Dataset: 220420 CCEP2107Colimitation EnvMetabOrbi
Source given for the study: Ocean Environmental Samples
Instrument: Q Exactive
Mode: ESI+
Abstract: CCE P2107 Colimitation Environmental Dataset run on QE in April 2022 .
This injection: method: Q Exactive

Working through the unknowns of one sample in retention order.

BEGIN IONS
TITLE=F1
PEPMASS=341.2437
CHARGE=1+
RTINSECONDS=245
81.0701 90 C6H9+
84.0810 76 C5H10N+
85.0650 110 C5H9O+
88.0758 138 C4H10NO+
109.0650 83 C7H9O+
112.0758 113 C6H10NO+
114.0915 418 C6H12NO+
127.0755 163 C7H11O2+
130.0864 216 C6H12NO2+
147.1129 999 C6H15N2O2+
215.1757 281 C11H23N2O2+
273.1811 643 C13H25N2O4+
324.1472 65
341.2449 341 precursor
END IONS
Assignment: Likely formula C18H32N2O4 ([M+H]+, ion C18H33N2O4+). (p = 0.80)

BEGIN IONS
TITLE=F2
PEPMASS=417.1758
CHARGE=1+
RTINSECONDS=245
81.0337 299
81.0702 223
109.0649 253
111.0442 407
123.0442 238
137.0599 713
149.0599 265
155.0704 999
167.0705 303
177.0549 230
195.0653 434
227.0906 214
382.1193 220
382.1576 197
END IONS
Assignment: Fragments with one fitting formula: 167.0705 C9H11O3+, 155.0704 C8H11O3+, 137.0599 C8H9O2+, 123.0442 C7H7O2+, 111.0442 C6H7O2+, 109.0649 C7H9O+, 81.0702 C6H9+, 81.0337 C5H5O+. No confident formula. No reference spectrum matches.

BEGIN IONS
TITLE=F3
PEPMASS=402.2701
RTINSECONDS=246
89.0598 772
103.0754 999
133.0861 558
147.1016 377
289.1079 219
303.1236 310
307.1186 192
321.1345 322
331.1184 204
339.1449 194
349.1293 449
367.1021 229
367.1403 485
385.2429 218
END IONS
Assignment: [M+NH4]+ of C17H36O9; a weak lead is COCCOCCOCCOCCOCCOCCOCCOCCO or something close to it. Some main peaks are unassigned, so the spectrum may be mixed.

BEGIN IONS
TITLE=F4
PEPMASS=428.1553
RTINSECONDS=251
287.1276 347 C17H19O4+
301.1437 367 C18H21O4+
315.1231 363 C18H19O5+
329.1386 573
347.1120 618 C18H19O7+
347.1497 662
357.1337 410
365.1229 488 C18H21O8+
375.1061 476
375.1443 869
393.1175 874 C19H21O9+
393.1553 999
411.1271 393
411.1754 428
END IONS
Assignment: Likely formula C19H22O10 ([M+NH4]+, ion C19H26NO10+). (p = 0.96)

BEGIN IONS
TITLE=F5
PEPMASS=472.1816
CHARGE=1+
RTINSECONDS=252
313.1069 391 C18H17O5+
331.1181 391 C18H19O6+
345.1335 376 C19H21O6+
359.1123 417 C19H19O7+
373.1278 629 C20H21O7+
373.1663 363
377.1227 414 C19H21O8+
391.1386 824 C20H23O8+
401.1149 356
401.1675 392 C18H27NO9+•
409.1516 446
419.1281 899
419.1751 405
437.1422 999
END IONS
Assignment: The ion is C21H30NO11+. (p = 1.00)

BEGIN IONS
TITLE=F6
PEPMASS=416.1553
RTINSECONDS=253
87.0442 37
89.0598 360 C4H9O2+
117.0546 999 C5H9O3+
133.0860 258 C6H13O3+
161.0810 101 C7H13O4+
177.1122 61 C8H17O4+
381.1151 26
381.1537 21
399.2197 64
END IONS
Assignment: Likely formula C18H22O10 ([M+NH4]+, ion C18H26NO10+). (p = 0.84)

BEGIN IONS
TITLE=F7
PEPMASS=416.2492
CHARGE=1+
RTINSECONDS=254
87.0442 40 C4H7O2+
89.0598 398 C4H9O2+
117.0547 999 C5H9O3+
133.0860 279 C6H13O3+
161.0810 106 C7H13O4+
177.1123 64 C8H17O4+
335.1128 22
363.1068 23
363.1448 26
381.1180 30
381.1558 25
399.2228 58 C17H35O10+
END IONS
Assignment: [M+NH4]+ of C17H34O10; a weak lead is COC(=O)COCCOCCOCCOCCOCCOCCOCCO or something close to it. Likely class: Carboxylic acids and derivatives. (p = 0.52).
Ranked candidates for C17H34O10 [M+NH4]+: COC(=O)COCCOCCOCCOCCOCCOCCOCCO: 0.38; not listed: 0.62

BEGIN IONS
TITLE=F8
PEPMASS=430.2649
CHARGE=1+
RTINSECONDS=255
87.0442 98 C4H7O2+
89.0598 193 C4H9O2+
103.0390 467 C4H7O3+
103.0754 82 C5H11O2+
113.0597 744 C6H9O2+
117.0546 999 C5H9O3+
127.0754 92 C7H11O2+
133.0859 126 C6H13O3+
161.0808 97 C7H13O4+
331.1169 68
349.1276 96
367.1382 65
377.1218 104
395.1325 133
END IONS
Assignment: Likely formula C18H36O10 ([M+NH4]+, ion C18H40NO10+). (p = 0.88)

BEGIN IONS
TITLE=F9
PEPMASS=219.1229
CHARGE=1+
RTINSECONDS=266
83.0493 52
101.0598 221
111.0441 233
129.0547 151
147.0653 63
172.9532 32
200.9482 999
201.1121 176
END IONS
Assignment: Likely formula C10H18O5 ([M+H]+, ion C10H19O5+). Some main peaks are unassigned, so the spectrum may be mixed.

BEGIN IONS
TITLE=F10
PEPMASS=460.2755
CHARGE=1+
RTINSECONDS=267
87.0442 53 C4H7O2+
89.0598 459 C4H9O2+ (*CCOCCO)
99.0805 23
117.0547 999 C5H9O3+
133.0860 327 C6H13O3+ (*CCOCCOCCO)
161.0811 108 C7H13O4+
177.1123 78 C8H17O4+ (*CCOCCOCCOCCO)
443.2496 34
END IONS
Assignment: [M+NH4]+ of C19H38O11, probably COC(=O)COCCOCCOCCOCCOCCOCCOCCOCCO. Likely class: Carboxylic acids and derivatives. (p = 0.74).
Ranked candidates for C19H38O11 [M+NH4]+: COC(=O)COCCOCCOCCOCCOCCOCCOCCOCCO: 0.74; O=C(O)CCOCCOCCOCCOCCOCCOCCOCCOCCO: 0.05; not listed: 0.21

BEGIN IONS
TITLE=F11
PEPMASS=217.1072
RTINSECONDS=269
83.0493 99 C5H7O+
89.0598 43 C4H9O2+
101.0598 80 C5H9O2+
111.0441 356 C6H7O2+
127.0754 28
129.0547 95 C6H9O3+
155.0704 565 C8H11O3+
170.9553 28
173.0810 480 C8H13O4+
198.9503 999
199.0968 57 C10H15O4+
217.1078 360 precursor
END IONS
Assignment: Ion formula probably C10H17O5+. (p = 0.59)

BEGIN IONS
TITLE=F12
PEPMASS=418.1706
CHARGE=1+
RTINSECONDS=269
181.1223 285 C11H17O2+
259.0967 268 C15H15O4+
277.1072 293 C15H17O5+
291.1227 272 C16H19O5+
301.1801 325
305.1021 291 C16H17O6+
319.1176 365 C17H19O6+
323.1123 304 C16H19O7+
329.1747 622
337.1281 521 C17H21O7+
347.1857 999
351.1074 299 C17H19O8+
365.1228 558 C18H21O8+
383.1332 705 C18H23O9+
END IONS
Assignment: Likely formula C18H24O10 ([M+NH4]+, ion C18H28NO10+). (p = 0.96)

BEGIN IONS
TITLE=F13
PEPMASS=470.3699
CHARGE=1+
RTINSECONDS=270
100.1120 195 C6H14N+
128.0705 22
139.0865 23
182.1539 56 C11H20NO+
209.1648 236 C12H21N2O+
210.1488 199 C12H20NO2+
226.1913 92 C12H24N3O+
228.1594 20
326.2802 37
336.2281 77
435.3331 269 C24H43N4O3+
453.3434 999 C24H45N4O4+
END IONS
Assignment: Tentatively O=C1CCCCC(=O)NCCCCCCNC(=O)CCCCC(=O)NCCCCCCN1 (C24H44N4O4, [M+NH4]+). Likely class: Lactams. (p = 0.68).
Ranked candidates for C24H44N4O4 [M+NH4]+: O=C1CCCCC(=O)NCCCCCCNC(=O)CCCCC(=O)NCCCCCCN1: 0.68; not listed: 0.32

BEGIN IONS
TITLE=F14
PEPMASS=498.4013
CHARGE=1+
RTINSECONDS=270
100.1121 165
182.1540 48 C11H20NO+
209.1650 213
210.1490 179 C12H20NO2+
226.1916 82
326.2803 30
336.2284 75
435.3333 270 C23H47O7+
453.3439 999 C23H49O8+
END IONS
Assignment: Ion formula probably C25H56NO8+. This spectrum alone may not be enough to confirm it. (p = 0.57).
Ranked candidates for C25H52O8 [M+NH4]+: CCCCCCCCCCCOCCOCCOCCOCCOCCOCCOCCO: 0.35; not listed: 0.65

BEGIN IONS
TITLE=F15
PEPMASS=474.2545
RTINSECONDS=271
87.0442 72 C4H7O2+
89.0598 178 C4H9O2+
103.0391 526 C4H7O3+
103.0754 82 C5H11O2+
113.0598 34
117.0547 999 C5H9O3+
127.0755 321 C7H11O2+
133.0860 135 C6H13O3+
147.0652 51 C6H11O4+
157.0862 61 C8H13O3+
161.0811 110 C7H13O4+
421.1514 44
439.2504 38
457.3546 40
END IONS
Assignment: [M+NH4]+ of C19H36O12; a weak lead is COC(=O)COCCOCCOCCOCCOCCOCCOCCOCC(=O)O or something close to it. Likely class: Carboxylic acids and derivatives. (p = 0.51).
Ranked candidates for C19H36O12 [M+NH4]+: COC(=O)COCCOCCOCCOCCOCCOCCOCCOCC(=O)O: 0.21; not listed: 0.79

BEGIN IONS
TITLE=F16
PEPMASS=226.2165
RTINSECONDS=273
90.0915 615 C4H12NO+
98.0602 739 C5H8NO+
102.0914 73 C5H12NO+
124.0758 147
138.0915 127
148.0753 121
156.1386 147 C9H18NO+
158.1542 463 C9H20NO+
166.0860 278
194.0809 164
194.1174 74
208.0953 79
208.1330 82
226.2168 999 precursor
END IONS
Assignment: The ion is C14H28NO+. This scan alone may not settle the call. (p = 0.97)

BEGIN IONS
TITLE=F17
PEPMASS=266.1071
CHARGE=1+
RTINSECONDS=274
134.0462 23
182.0497 999 C6H8N5S+ (*Nc1nc(SC)nc2nc[nH]c12)
192.1018 44
194.0496 24
231.0701 78 C11H11N4S+
234.0759 25
248.0957 167 C11H14N5S+
266.1066 633 precursor
END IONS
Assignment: [M+H]+ of C11H15N5OS, probably CSc1nc(NCC=C(C)CO)c2[nH]cnc2n1. Likely class: Imidazopyrimidines. (p = 0.80).
Ranked candidates for C11H15N5OS [M+H]+: CSc1nc(NCC=C(C)CO)c2[nH]cnc2n1: 0.80; not listed: 0.20

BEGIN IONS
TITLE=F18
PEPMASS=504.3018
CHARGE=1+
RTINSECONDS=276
87.0442 65 C4H7O2+
89.0598 498 C4H9O2+ (*CCOCCO)
99.0806 25
117.0547 999 C5H9O3+
131.0705 21
133.0860 336 C6H13O3+ (*CCOCCOCCO)
161.0810 102 C7H13O4+
177.1124 74 C8H17O4+ (*CCOCCOCCOCCO)
468.2859 36
487.2760 23
END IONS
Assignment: [M+NH4]+ of C21H42O12, probably COC(=O)COCCOCCOCCOCCOCCOCCOCCOCCOCCO. Likely class: Carboxylic acids and derivatives. (p = 0.78).
Ranked candidates for C21H42O12 [M+NH4]+: COC(=O)COCCOCCOCCOCCOCCOCCOCCOCCOCCO: 0.78; not listed: 0.22

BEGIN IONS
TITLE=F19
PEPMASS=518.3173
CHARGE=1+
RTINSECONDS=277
87.0443 73 C4H7O2+
89.0599 238 C4H9O2+
113.0598 999 C6H9O2+
117.0548 36
127.0755 50 C7H11O2+
131.0704 46 C6H11O3+
133.0861 165 C6H13O3+
157.0863 29
175.0968 22
177.1125 33
465.1868 22
483.2789 36
END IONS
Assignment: Likely formula C22H44O12 ([M+NH4]+, ion C22H48NO12+). (p = 0.85)

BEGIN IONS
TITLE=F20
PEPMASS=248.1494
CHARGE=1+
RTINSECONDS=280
83.0857 360 C6H11+
97.0649 499 C6H9O+
107.0856 76 C8H11+
109.0649 318 C7H9O+
111.0805 39
125.0962 130 C8H13O+
141.0547 999
153.0551 26
153.0911 197 C9H13O2+
155.0703 34
163.0755 63 C10H11O2+
171.1017 75 C9H15O3+
181.0860 96 C10H13O3+
199.0965 904 C10H15O4+
END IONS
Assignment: Likely formula C11H18O5 ([M+NH4]+, ion C11H22NO5+). (p = 0.99)

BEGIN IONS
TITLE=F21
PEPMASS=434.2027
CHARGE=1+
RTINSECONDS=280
81.0701 119 C6H9+
109.0650 178 C7H9O+
111.0442 134 C6H7O2+
137.0599 926 C8H9O2+
155.0704 999 C8H11O3+
167.0706 173 C9H11O3+
169.0862 251 C9H13O3+
187.0967 276 C9H15O4+
195.0654 246 C10H11O4+
213.0757 189 C10H13O5+
227.0910 129 C11H15O5+
231.0857 143 C10H15O6+
245.1020 398 C11H17O6+
381.1546 97 C19H25O8+
END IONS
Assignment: Likely formula C19H28O10 ([M+NH4]+, ion C19H32NO10+). (p = 0.88)

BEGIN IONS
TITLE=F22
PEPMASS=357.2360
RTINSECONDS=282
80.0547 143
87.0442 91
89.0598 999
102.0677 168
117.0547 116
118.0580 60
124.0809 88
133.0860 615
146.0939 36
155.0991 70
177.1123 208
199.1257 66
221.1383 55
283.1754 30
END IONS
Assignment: Fragments with one fitting formula: 133.0860 C6H13O3+, 117.0547 C5H9O3+, 89.0598 C4H9O2+, 87.0442 C4H7O2+. Possible markers: 133.0860 (polyethylene glycol unit), 89.0598 (polyethylene glycol unit). No confident formula. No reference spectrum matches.

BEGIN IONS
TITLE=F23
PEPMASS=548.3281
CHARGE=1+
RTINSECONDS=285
87.0442 81 C4H7O2+
89.0599 576 C4H9O2+ (*CCOCCO)
99.0806 21
117.0547 999 C5H9O3+
131.0706 27
133.0861 353 C6H13O3+ (*CCOCCOCCO)
161.0811 98 C7H13O4+
177.1124 83 C8H17O4+ (*CCOCCOCCOCCO)
END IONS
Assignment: [M+NH4]+ of C23H46O13, probably COC(=O)COCCOCCOCCOCCOCCOCCOCCOCCOCCOCCO. Likely class: Carboxylic acids and derivatives. (p = 0.73).
Ranked candidates for C23H46O13 [M+NH4]+: COC(=O)COCCOCCOCCOCCOCCOCCOCCOCCOCCOCCO: 0.73; O=C(O)CCOCCOCCOCCOCCOCCOCCOCCOCCOCCOCCO: 0.04; not listed: 0.23

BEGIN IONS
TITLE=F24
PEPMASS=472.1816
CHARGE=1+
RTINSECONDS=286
89.0599 903 C4H9O2+
103.0391 500 C4H7O3+
133.0861 563 C6H13O3+
155.0705 745 C8H11O3+
173.0809 497 C8H13O4+
373.1274 518
373.1660 531
377.1228 548 C19H21O8+
391.1382 676 C20H23O8+
391.1777 508
409.1472 502
419.1318 778
419.1717 739
437.1352 999
END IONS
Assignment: Likely formula C21H26O11 ([M+NH4]+, ion C21H30NO11+). (p = 0.82)

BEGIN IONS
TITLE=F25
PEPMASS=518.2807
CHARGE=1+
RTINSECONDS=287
87.0442 348 C4H7O2+
89.0598 228 C4H9O2+
103.0391 575 C4H7O3+
103.0754 63 C5H11O2+
109.0650 30
117.0547 999 C5H9O3+
127.0755 94 C7H11O2+
131.0705 48 C6H11O3+
133.0861 166 C6H13O3+
147.0654 55 C6H11O4+
157.0863 48 C8H13O3+
161.0812 101 C7H13O4+
177.1124 33
205.0865 32
END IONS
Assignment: Tentatively COC(=O)COCCOCCOCCOCCOCCOCCOCCOCCOCC(=O)O (C21H40O13, [M+NH4]+). Likely class: Carboxylic acids and derivatives. (p = 0.65).
Ranked candidates for C21H40O13 [M+NH4]+: COC(=O)COCCOCCOCCOCCOCCOCCOCCOCCOCC(=O)O: 0.65; not listed: 0.35

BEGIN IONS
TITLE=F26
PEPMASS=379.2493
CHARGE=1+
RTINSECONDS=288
80.0547 144
87.0443 103 C4H7O2+
89.0599 999
102.0677 147
124.0811 80
133.0861 569
146.0939 39
155.0989 58
177.1124 197
199.1257 63
221.1387 57
231.0768 44
283.1750 34
361.1711 36
END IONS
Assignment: Ion formula probably C22H35O5+. (p = 0.74)

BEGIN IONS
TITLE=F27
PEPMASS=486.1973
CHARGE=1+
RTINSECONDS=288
327.1228 363 C19H19O5+
345.1338 367 C19H21O6+
359.1493 309 C20H23O6+
373.1285 540 C20H21O7+
387.1423 555
391.1390 497 C20H23O8+
405.1545 723 C21H25O8+
415.1287 406
415.1771 322
419.1330 323 C21H23O9+
423.1718 348
433.1428 851
437.1453 334 C21H25O10+
451.1588 999
END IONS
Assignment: The ion is C22H32NO11+. (p = 1.00)

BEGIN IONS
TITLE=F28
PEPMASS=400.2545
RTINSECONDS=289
89.0598 346 C4H9O2+
101.0598 188 C5H9O2+
113.0598 959 C6H9O2+
117.0547 999 C5H9O3+
133.0860 265 C6H13O3+
145.0860 100 C7H13O3+
161.0811 85 C7H13O4+
319.1178 82
319.1544 85
337.1284 89
347.1496 124
365.1225 143
365.1606 155
383.1335 78
END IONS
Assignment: [M+NH4]+ of C17H34O9; a weak lead is CCOC(=O)CCOCCOCCOCCOCCOCCOCCO or something close to it. (p = 0.51).
Ranked candidates for C17H34O9 [M+NH4]+: CCOC(=O)CCOCCOCCOCCOCCOCCOCCO: 0.27; COCCOCCOCCOCCOCCOCCOCCC(=O)OC: 0.03; not listed: 0.70

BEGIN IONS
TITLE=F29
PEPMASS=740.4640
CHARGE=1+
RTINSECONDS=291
86.0966 30
87.0442 218 C4H7O2+
89.0599 999 C4H9O2+ (*CCOCCO)
95.0492 26
99.0441 21
125.0596 22
131.0703 37
133.0861 519 C6H13O3+ (*CCOCCOCCO)
175.0973 31
177.1122 108 C8H17O4+ (*CCOCCOCCOCCO)
291.1231 22
321.1320 20
END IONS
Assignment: [M+NH4]+ of C32H66O17, probably HO-PEG16-OH, OCCOCCOCCOCCOCCOCCOCCOCCOCCOCCOCCOCCOCCOCCOCCOCCO. Likely class: Organooxygen compounds. (p = 0.81).
Ranked candidates for C32H66O17 [M+NH4]+: HO-PEG16-OH, OCCOCCOCCOCCOCCOCCOCCOCCOCCOCCOCCOCCOCCOCCOCCOCCO: 0.81; not listed: 0.19
